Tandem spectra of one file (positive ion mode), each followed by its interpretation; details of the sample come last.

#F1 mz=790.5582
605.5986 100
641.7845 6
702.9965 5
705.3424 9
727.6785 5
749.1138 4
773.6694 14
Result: Best ion formula, uncertain: C42H81NO10P+. (p = 0.55). Retention 696 s.

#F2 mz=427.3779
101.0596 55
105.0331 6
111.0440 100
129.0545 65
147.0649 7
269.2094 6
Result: C26H51O4+; most likely C26H50O4 as [M+H]+. No structure assigned. (p = 0.99). Retention 701 s.
Candidates for C26H50O4 [M+H]+, with the chance of each: bis(8-methylnonyl) hexanedioate, CC(C)CCCCCCCOC(=O)CCCCC(=O)OCCCCCCCC(C)C 0.21 | didecyl hexanedioate, CCCCCCCCCCOC(=O)CCCCC(=O)OCCCCCCCCCC 0.08 | bis(5-methyl-2-propan-2-ylhexyl) hexanedioate, CC(C)CCC(COC(=O)CCCCC(=O)OCC(CCC(C)C)C(C)C)C(C)C 0.03 | something else 0.68

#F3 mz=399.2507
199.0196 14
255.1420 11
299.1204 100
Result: The ion is C18H40O7P+. This scan alone may not settle the call. Much of the strong signal is not assigned to this ion. Retention 705 s.

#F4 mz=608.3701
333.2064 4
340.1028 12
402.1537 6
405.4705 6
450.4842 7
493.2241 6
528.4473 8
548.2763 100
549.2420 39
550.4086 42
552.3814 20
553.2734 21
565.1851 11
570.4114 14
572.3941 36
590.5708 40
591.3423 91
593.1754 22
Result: Neutral losses: NH3 to 591.3423, HCl to 572.3941. Retention 723 s.

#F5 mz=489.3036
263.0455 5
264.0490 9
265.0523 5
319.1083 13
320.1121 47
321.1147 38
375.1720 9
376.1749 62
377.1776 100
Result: Best ion formula, uncertain: C29H44O4P+. What was isolated is the M+2 isotope of that ion. Retention 725 s.

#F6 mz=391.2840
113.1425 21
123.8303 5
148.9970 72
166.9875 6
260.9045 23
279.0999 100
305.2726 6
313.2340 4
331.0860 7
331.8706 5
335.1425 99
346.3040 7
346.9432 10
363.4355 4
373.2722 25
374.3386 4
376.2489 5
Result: Neutral losses: H2O to 373.2722. Best ion formula, uncertain: C24H39O4+. Much of the strong signal is not assigned to this ion. Retention 726 s.

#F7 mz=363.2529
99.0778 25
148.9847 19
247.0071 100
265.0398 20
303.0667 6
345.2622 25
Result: The ion is C22H35O4+. This scan alone may not settle the call. Much of the strong signal is not assigned to this ion. Retention 749 s.

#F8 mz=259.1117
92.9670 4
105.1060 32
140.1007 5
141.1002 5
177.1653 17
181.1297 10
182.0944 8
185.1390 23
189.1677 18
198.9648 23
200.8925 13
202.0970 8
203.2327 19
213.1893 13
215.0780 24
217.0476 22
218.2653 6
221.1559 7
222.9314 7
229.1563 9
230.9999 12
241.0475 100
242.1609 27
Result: The ion is C19H15O+. This scan alone may not settle the call. Much of the strong signal is not assigned to this ion. Retention 750 s.

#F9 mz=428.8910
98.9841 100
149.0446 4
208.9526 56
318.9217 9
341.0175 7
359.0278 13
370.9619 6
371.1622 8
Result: [M+H]+ of C9H15Cl6O4P; probably Tris(1,3-dichloro-2-propyl) phosphate, O=P(OC(CCl)CCl)(OC(CCl)CCl)OC(CCl)CCl or a near isomer. Likely class: Organic phosphoric acids and derivatives. (p = 0.77). Retention 750 s.
Candidates for C9H15Cl6O4P [M+H]+, with the chance of each: Tris(1,3-dichloro-2-propyl) phosphate, O=P(OC(CCl)CCl)(OC(CCl)CCl)OC(CCl)CCl 0.40 | something else 0.60

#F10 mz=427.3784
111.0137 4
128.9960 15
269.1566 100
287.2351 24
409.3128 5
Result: The ion is C26H51O4+. This scan alone may not settle the call. Much of the strong signal is not assigned to this ion. Retention 764 s.

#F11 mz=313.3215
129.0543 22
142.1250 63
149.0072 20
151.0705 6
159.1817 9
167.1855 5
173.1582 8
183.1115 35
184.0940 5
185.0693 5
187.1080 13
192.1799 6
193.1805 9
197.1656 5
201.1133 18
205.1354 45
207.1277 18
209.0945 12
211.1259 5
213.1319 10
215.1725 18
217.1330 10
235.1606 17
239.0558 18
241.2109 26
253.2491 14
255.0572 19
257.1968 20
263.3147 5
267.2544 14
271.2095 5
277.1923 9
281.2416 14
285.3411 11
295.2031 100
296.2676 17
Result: The ion is C19H41N2O+. This scan alone may not settle the call. Retention 765 s.

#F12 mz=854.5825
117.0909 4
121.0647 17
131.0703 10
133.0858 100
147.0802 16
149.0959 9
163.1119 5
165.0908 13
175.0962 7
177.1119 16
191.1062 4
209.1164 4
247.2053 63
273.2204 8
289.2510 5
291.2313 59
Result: Tentatively CCCCCCCCCc1ccc(OCCOCCOCCOCCOCCOCCOCCOCCOCCOCCOCCOCCOCCOCCO)cc1 or a related isomer (C43H80O15, [M+NH4]+). (p = 0.52). Retention 805 s.
Candidates for C43H80O15 [M+NH4]+, with the chance of each: CCCCCCCCCc1ccc(OCCOCCOCCOCCOCCOCCOCCOCCOCCOCCOCCOCCOCCOCCO)cc1 0.12 | CCC(C)CCC(CC)c1ccc(OCCOCCOCCOCCOCCOCCOCCOCCOCCOCCOCCOCCOCCOCCO)cc1 0.04 | CCCCCCC(C)(C)c1ccc(OCCOCCOCCOCCOCCOCCOCCOCCOCCOCCOCCOCCOCCOCCO)cc1 0.03 | something else 0.81

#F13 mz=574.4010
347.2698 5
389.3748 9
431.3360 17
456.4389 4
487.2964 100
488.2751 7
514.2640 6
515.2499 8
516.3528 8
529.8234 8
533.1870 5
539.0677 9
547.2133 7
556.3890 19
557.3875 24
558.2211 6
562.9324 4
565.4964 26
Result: Neutral losses: H2O to 556.3890. Formula candidates: C32H58NNaO4P+ (42% of fragment height). Retention 819 s.

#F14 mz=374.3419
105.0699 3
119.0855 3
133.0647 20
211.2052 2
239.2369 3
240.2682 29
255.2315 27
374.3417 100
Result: Best ion formula, uncertain: C25H44NO+. The call may need more than this one scan. (p = 0.53). Retention 882 s.

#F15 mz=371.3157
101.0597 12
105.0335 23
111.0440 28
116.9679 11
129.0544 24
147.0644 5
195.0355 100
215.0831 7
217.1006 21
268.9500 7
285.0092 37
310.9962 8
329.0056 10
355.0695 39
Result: The ion is C22H43O4+. Much of the strong signal is not assigned to this ion. Retention 891 s.

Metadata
Sample origin: Homo sapiens
Mass spectrometer: LTQ Orbitrap Velos
Run details: method: lipidomics LC-MS/MS, positive mode, C18 column, LTQ Orbitrap Velos; time: 24 h; extract: MPLEx chloroform/methanol, organic phase (lipids); strain: Calu-3; material: cultured lung cells, lipid extract; treatment: pandemic H1N1 influenza virus (Cal04)
Study: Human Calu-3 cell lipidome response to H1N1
